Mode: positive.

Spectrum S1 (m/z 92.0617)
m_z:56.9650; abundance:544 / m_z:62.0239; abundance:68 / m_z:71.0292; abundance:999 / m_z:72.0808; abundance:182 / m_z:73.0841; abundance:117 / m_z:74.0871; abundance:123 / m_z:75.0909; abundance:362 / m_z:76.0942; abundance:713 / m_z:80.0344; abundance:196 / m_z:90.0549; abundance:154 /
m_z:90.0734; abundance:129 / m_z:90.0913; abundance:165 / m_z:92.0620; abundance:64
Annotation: Ion formula probably C3H8NO2+. What was isolated is the M+2 isotope of that ion. Observed at 371 s. Collision energy 40.

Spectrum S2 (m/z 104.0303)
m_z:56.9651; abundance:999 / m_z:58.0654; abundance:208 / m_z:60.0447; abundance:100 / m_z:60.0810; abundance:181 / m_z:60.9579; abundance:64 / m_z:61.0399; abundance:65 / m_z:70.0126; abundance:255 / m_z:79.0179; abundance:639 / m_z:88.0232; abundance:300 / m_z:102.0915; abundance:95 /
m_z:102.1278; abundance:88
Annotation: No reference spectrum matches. Formula: undetermined. The spectrum may be mixed. Observed at 370 s. Collision energy 40.

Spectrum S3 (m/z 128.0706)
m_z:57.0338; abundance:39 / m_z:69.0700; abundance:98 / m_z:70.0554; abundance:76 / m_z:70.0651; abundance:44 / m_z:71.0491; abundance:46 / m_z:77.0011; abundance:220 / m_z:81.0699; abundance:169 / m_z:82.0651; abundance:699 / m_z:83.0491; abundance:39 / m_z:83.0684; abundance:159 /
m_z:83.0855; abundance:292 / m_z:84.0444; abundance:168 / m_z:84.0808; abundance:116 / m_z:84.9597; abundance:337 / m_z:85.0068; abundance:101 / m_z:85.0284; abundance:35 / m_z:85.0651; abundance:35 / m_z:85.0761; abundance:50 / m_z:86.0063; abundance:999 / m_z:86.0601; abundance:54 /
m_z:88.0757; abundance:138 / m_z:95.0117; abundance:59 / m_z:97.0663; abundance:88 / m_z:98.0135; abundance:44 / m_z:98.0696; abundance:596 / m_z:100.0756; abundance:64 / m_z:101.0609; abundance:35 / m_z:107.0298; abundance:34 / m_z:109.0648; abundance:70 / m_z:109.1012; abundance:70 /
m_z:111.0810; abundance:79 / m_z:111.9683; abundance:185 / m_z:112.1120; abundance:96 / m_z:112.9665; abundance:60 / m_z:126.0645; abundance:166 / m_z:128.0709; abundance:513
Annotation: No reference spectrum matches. Formula: undetermined. Losses from the precursor: CH2O2 to 82.0651. Small ions: 84.0444 C4H6NO+, 82.0651 C5H8N+, 81.0699 C6H9+. Possible markers: 84.0444 (glutamate or glutamine fragment). The spectrum may be mixed. Observed at 369 s. Collision energy 40.

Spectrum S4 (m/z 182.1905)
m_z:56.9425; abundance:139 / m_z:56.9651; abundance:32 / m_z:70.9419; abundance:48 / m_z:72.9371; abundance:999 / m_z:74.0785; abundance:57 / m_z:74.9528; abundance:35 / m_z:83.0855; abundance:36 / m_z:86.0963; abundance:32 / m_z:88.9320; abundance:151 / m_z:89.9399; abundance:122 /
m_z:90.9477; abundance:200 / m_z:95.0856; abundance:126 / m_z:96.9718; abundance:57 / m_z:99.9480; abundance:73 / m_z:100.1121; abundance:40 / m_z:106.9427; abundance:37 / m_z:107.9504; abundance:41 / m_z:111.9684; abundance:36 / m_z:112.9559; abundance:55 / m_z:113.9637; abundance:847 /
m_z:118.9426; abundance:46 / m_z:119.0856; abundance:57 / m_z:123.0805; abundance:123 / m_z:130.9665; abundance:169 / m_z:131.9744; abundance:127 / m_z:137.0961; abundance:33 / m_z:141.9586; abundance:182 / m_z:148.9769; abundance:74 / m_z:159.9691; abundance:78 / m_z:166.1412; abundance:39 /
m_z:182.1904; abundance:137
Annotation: Main product ions: 100.1121 C6H14N+, 95.0856 C7H11+. Ion formula probably C12H24N+. Much of the strong signal is not assigned to this ion. The spectrum may be mixed. Observed at 371 s. Collision energy 40.

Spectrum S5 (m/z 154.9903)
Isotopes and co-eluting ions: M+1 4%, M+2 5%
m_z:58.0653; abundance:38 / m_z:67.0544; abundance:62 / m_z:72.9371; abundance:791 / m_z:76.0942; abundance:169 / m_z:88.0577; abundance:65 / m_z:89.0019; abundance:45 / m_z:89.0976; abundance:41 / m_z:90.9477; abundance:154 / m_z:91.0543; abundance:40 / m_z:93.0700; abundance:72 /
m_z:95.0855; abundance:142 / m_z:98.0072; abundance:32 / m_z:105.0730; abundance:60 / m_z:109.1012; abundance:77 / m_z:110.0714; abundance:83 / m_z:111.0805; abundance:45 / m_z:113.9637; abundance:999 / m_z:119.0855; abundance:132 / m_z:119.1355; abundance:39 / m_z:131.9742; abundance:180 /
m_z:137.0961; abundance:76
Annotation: Reads as inorganic or metal-containing ion. Estimated probability 0.80. Observed at 372 s. Collision energy 40.

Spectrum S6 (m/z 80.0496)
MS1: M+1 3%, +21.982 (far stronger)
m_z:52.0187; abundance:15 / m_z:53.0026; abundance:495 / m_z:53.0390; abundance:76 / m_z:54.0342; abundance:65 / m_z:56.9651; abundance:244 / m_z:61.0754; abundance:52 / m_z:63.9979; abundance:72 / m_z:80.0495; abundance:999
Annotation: Ion formula probably C5H6N+. The call may need more than this one scan. Observed at 372 s. Collision energy 40.

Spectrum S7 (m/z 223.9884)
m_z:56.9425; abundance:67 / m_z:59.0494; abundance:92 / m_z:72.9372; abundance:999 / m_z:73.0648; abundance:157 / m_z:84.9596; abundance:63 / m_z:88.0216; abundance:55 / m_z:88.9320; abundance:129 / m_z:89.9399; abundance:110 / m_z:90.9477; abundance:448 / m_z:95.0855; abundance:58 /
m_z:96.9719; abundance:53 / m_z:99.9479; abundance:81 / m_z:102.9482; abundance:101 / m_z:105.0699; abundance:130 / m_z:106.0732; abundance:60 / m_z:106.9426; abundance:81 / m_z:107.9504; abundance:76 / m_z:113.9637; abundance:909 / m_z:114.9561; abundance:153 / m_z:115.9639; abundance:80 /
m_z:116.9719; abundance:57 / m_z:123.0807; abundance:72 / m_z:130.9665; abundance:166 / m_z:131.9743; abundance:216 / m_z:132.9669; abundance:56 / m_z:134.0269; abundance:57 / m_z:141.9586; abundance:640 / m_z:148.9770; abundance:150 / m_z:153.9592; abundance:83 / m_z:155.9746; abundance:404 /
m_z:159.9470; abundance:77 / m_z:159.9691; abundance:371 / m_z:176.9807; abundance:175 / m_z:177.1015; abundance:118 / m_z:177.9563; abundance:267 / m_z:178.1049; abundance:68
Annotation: Reads as inorganic or metal-containing ion. Estimated probability 0.80. Observed at 371 s. Collision energy 40.

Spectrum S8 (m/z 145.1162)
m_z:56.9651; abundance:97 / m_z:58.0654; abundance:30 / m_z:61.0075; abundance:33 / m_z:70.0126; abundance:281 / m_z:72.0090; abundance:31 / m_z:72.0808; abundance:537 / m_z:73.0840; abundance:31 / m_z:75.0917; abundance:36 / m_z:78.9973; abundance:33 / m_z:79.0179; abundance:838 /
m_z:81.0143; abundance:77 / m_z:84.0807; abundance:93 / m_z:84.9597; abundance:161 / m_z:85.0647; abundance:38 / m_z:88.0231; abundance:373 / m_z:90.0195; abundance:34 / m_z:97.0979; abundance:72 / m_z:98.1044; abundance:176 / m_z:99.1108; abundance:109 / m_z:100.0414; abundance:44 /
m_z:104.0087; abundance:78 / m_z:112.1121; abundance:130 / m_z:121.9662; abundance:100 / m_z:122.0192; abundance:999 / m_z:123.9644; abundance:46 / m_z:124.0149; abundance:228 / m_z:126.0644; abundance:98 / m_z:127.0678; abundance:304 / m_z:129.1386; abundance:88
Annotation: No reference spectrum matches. Formula: undetermined. The spectrum may be mixed. Observed at 371 s. Collision energy 40.

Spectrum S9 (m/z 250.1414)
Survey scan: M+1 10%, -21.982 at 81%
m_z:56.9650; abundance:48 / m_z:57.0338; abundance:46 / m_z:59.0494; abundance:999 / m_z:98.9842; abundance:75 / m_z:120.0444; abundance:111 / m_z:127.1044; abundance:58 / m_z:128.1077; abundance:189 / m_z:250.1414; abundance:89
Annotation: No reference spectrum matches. Ranked ion formulas (unconfirmed): C12H21NNaO3+ 0.13. Small ions: 59.0494 C3H7O+. Observed at 372 s. Collision energy 40.

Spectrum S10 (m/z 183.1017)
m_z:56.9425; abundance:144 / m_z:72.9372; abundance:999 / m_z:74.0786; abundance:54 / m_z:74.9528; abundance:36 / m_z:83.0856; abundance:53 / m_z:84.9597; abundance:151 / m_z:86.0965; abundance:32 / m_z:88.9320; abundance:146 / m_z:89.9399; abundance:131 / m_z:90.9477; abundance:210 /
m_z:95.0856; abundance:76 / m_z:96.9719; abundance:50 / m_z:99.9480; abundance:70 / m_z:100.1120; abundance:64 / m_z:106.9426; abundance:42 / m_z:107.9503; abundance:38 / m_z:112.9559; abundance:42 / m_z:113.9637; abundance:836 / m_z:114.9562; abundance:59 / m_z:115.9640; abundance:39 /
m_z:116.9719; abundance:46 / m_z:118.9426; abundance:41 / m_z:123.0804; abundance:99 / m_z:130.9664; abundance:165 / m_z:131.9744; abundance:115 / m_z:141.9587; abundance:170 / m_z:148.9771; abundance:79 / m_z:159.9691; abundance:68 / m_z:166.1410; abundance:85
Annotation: Ion formula probably C10H15O3+. The call may need more than this one scan. Much of the strong signal is not assigned to this ion. The spectrum may be mixed. Observed at 370 s. Collision energy 40.

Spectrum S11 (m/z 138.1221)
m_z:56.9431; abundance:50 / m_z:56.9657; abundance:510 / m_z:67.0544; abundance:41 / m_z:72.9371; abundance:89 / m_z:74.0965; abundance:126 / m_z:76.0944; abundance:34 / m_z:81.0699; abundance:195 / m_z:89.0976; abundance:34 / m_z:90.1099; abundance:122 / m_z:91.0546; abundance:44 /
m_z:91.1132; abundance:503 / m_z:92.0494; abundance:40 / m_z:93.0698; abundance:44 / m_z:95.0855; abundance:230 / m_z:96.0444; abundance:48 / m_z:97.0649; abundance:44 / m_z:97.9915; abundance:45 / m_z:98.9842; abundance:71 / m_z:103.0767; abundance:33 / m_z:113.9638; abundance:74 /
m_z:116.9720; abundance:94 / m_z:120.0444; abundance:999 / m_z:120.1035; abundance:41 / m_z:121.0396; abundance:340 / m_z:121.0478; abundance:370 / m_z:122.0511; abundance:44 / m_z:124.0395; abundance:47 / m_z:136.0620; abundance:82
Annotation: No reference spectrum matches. Formula: undetermined. The spectrum may be mixed. Observed at 370 s. Collision energy 40.

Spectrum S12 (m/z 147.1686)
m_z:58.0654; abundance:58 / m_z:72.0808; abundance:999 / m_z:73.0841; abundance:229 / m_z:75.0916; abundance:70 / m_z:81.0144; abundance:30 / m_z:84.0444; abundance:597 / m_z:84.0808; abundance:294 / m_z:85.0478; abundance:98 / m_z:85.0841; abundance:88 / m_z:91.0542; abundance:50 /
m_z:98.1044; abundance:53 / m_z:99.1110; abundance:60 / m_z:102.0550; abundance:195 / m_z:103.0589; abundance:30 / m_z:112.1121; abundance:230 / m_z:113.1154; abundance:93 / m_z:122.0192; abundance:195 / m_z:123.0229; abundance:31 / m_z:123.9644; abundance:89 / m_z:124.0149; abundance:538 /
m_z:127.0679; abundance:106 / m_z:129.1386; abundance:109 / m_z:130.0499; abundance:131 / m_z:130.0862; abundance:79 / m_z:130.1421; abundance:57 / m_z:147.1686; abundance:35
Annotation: Composition C7H20N3+; not identified further. What was isolated is the M+1 isotope of that ion. The spectrum may be mixed. Observed at 370 s. Collision energy 40.

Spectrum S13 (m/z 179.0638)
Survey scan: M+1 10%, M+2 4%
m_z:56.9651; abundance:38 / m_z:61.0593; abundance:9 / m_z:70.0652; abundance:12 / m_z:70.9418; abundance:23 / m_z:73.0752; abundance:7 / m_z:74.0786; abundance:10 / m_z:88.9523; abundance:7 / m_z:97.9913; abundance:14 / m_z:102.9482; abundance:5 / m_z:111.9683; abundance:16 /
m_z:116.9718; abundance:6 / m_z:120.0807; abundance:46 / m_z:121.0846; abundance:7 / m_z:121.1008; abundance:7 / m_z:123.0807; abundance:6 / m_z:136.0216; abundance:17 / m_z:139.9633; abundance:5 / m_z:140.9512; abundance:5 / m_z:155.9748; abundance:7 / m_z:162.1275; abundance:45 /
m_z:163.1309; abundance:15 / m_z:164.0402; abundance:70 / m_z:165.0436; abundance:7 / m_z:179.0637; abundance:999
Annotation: Ion formula probably C9H11N2S+. The call may need more than this one scan. Observed at 369 s. Collision energy 40.

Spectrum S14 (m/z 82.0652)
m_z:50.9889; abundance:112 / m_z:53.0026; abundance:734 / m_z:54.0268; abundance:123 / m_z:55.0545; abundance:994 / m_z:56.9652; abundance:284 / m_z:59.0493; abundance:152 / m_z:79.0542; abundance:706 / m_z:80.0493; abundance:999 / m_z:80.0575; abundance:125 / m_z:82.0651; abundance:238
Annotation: Composition C5H8N+; not identified further. The spectrum may be mixed. Observed at 371 s. Collision energy 40.

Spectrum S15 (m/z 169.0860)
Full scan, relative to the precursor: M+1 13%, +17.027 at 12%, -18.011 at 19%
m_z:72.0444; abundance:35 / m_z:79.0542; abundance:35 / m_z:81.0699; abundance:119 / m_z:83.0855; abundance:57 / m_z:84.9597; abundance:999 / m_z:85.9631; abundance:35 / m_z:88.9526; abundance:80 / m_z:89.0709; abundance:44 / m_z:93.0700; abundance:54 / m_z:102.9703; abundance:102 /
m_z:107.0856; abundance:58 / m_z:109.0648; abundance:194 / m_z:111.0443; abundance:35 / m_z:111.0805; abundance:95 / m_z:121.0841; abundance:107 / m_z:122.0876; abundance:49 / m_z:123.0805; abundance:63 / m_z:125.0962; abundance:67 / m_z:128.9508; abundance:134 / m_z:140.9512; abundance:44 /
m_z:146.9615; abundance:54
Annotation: Fragments: 125.0962 C8H13O+, 123.0805 C8H11O+, 111.0805 C7H11O+, 109.0648 C7H9O+, 107.0856 C8H11+, 81.0699 C6H9+. Ion formula probably C9H13O3+. Much of the strong signal is not assigned to this ion. Observed at 370 s. Collision energy 40.

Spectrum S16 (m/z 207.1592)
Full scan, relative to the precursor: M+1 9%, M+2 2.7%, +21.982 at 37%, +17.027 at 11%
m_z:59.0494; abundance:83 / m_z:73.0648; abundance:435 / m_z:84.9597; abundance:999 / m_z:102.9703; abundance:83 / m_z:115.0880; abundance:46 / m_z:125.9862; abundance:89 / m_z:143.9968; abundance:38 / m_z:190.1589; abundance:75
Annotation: Assigned ions: 73.0648 C4H9O+, 59.0494 C3H7O+. C10H23O4+; most likely C10H22O4 as [M+H]+. No structure assigned. Much of the strong signal is not assigned to this ion. Observed at 373 s. Collision energy 40.

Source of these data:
Sample origin: Caenorhabditis elegans
Treatment: heat shock
Extract: Unfractionated
Method: positive mode
Study: Heatshock response of C. elegans using IROA (II)
Accession: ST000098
